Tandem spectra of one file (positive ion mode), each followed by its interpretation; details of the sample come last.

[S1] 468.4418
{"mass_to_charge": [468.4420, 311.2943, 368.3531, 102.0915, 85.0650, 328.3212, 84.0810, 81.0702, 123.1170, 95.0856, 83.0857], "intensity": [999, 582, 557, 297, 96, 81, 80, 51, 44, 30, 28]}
Main product ions: 368.3531 C23H46NO2+, 311.2943 C20H39O2+. Likely CCCCCCCCCCCCCCCCCC(=O)OCCN1C(C)(C)CC(O)CC1(C)C or a close isomer (C29H57NO3, [M+H]+). Class: Fatty Acyls. RT 11.7 min.
Possible structures for C29H57NO3 [M+H]+ (probability): CCCCCCCCCCCCCCCCCC(=O)OCCN1C(C)(C)CC(O)CC1(C)C 71% | not listed 29%

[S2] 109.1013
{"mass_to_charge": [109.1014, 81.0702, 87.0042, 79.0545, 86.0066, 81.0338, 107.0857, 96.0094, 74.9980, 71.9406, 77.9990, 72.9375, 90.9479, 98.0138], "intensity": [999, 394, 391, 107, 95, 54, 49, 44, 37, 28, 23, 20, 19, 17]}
Mass differences fit C2H4 to 81.0702. Fragment formulas: 81.0702 C6H9+, 79.0545 C6H7+. The ion is C8H13+. RT 11.7 min.

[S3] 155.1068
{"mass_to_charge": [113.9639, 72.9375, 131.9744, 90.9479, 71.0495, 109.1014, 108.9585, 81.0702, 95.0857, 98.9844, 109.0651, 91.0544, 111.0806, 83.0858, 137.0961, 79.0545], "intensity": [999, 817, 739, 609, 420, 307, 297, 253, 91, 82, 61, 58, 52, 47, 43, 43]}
Mass differences fit CH2O2 to 109.1014. Main product ions: 109.1014 C8H13+, 95.0857 C7H11+, 81.0702 C6H9+, 71.0495 C4H7O+. C9H15O2+; most likely C9H14O2 as [M+H]+. No structure assigned. Some main peaks are unassigned, so the spectrum may be mixed. RT 11.7 min.

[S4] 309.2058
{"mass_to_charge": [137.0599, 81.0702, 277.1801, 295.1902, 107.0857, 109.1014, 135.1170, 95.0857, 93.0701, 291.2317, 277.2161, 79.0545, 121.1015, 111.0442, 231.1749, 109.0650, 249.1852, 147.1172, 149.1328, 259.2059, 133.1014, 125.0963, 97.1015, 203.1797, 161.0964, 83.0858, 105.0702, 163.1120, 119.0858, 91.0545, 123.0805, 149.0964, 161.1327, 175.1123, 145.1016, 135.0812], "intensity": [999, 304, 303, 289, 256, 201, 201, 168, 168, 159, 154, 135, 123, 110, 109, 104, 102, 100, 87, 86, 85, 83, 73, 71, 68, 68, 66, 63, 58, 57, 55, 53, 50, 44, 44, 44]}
Mass differences fit CH4O to 277.1801, C2H4O2 to 249.1852. Peaks explained: 137.0599 C8H9O2+, 81.0702 C6H9+. C18H29O4+; most likely C18H28O4 as [M+H]+. No structure assigned. RT 11.8 min.

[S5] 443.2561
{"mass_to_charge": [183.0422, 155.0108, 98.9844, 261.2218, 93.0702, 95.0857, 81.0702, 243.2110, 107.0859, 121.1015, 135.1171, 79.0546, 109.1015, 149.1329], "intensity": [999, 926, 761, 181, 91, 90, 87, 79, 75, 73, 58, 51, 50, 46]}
Candidate ion formulas, none certain: C23H40O6P+, score 0.81. Top candidate: [M+H]+ of C23H39O6P. Under C23H40O6P+: peaks explained: 261.2218 C18H29O+, 183.0422 C5H12O5P+, 155.0108 C3H8O5P+, 98.9844 H4O4P+. RT 12.0 min.

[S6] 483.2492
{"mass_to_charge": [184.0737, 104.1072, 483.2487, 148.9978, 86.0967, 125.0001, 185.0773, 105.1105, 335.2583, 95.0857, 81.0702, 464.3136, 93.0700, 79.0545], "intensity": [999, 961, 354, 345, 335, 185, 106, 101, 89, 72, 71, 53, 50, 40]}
Candidate ion formulas, none certain: C27H35N2O6+, score 0.51. Under C27H35N2O6+: main product ions: 104.1072 C5H14NO+, 95.0857 C7H11+, 86.0967 C5H12N+, 81.0702 C6H9+. RT 12.1 min.

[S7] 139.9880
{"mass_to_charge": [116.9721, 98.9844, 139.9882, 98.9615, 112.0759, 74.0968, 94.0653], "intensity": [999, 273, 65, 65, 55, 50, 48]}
Reads as inorganic or metal-containing ion. RT 12.2 min.

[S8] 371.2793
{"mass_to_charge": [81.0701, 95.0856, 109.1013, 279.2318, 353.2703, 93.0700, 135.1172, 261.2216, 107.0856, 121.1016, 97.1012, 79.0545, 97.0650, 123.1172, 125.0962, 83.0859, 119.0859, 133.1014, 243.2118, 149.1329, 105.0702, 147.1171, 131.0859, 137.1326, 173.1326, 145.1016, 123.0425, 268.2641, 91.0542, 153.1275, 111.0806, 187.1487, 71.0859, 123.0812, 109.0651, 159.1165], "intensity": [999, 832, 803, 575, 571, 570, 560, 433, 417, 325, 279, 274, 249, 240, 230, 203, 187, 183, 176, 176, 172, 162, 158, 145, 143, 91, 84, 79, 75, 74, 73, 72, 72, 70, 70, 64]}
Peaks explained: 279.2318 C18H31O2+, 109.1013 C8H13+, 95.0856 C7H11+, 81.0701 C6H9+. A weak lead: MG 18:2;O, C21H38O5, [M+H]+. RT 12.2 min.

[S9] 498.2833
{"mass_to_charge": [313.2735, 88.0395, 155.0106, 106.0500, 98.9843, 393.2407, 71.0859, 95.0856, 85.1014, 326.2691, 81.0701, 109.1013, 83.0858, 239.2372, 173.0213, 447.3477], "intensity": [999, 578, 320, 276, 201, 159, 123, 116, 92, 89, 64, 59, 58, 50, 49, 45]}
Peaks explained: 313.2735 C19H37O3+, 88.0395 C3H6NO2+. A weak lead: LPS 16:0, C22H44NO9P, [M+H]+. RT 12.2 min.

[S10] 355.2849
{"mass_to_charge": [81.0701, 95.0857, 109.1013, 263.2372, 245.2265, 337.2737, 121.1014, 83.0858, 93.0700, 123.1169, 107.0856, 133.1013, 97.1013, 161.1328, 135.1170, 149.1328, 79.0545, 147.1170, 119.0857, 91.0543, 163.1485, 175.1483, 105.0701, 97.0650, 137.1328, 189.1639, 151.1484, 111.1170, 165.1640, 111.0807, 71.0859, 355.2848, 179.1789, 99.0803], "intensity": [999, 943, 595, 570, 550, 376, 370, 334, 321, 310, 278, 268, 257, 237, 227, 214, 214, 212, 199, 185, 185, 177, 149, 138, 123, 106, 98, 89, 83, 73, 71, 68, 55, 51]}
Mass differences fit H2O to 337.2737. Peaks explained: 95.0857 C7H11+, 81.0701 C6H9+. C21H39O4+; most likely C21H38O4 as [M+H]+. No structure assigned. RT 12.3 min.

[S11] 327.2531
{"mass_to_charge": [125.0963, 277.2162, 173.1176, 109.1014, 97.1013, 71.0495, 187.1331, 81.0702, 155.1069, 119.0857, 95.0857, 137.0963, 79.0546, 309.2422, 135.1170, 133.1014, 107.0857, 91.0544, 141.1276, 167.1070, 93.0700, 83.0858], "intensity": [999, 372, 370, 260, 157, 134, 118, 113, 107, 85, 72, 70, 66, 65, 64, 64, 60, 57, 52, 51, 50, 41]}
Fragments: 277.2162 C18H29O2+, 173.1176 C9H17O3+, 125.0963 C8H13O+, 109.1014 C8H13+, 97.1013 C7H13+, 71.0495 C4H7O+. A weak lead: FA 18:2;O2 methyl ester, C19H34O4, [M+H]+. RT 12.4 min.

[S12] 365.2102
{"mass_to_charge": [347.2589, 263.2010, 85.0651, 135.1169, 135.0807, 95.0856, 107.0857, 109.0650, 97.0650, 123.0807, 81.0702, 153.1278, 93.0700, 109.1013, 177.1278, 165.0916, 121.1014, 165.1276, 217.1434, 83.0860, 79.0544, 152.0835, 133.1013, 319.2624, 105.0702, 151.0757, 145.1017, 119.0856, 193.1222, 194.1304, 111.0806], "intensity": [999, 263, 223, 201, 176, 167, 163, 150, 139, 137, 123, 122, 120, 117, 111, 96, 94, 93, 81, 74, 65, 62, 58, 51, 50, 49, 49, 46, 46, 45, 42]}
By mass alone: 135.1169 C10H15+, 135.0807 C9H11O+, 85.0651 C5H9O+. RT 12.5 min.

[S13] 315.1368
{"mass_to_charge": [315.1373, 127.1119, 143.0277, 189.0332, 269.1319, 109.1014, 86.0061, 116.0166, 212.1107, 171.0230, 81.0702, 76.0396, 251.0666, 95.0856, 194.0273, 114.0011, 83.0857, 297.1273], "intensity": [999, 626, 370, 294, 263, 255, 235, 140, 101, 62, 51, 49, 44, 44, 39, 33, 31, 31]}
Mass differences fit CH2O2 to 269.1319. Candidate ion formulas, none certain: C14H23N2O4S+, score 0.82. Top candidate: [M+H]+ of C14H22N2O4S. Under C14H23N2O4S+: main product ions: 143.0277 C5H7N2OS+, 127.1119 C8H15O+. RT 12.5 min.

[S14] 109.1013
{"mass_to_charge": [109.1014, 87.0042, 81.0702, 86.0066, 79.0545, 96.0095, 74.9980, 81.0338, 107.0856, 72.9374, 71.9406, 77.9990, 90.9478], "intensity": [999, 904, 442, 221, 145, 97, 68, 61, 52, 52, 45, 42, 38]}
Mass differences fit C2H4 to 81.0702. Fragment formulas: 81.0702 C6H9+, 79.0545 C6H7+. The ion is C8H13+. RT 12.5 min.

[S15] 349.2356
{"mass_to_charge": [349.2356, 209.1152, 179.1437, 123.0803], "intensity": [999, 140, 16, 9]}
Fragments: 209.1152 C10H18NaO3+, 179.1437 C12H19O+, 123.0803 C8H11O+. A weak lead: FA 18:2;O2 methyl ester, C19H34O4, [M+Na]+. RT 12.6 min.

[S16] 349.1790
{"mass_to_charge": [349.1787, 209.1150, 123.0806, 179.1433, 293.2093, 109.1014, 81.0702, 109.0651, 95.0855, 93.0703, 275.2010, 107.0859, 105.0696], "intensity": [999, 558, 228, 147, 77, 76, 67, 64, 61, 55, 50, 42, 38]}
By mass alone: 123.0806 C8H11O+, 109.1014 C8H13+, 81.0702 C6H9+. RT 12.6 min.

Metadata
Source: Solanum lycopersicum
Instrument: Q Exactive
Preparation in this study: Extraction with methanol-water (1:1), amitriptyline internal standard, Scherzo column, Q Exactive, positive electrospray ionization.
Material: Locular Tissue
Method: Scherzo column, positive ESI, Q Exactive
Extract: methanol-water (1:1)
Title: Tomato Endophyte Positive Mode
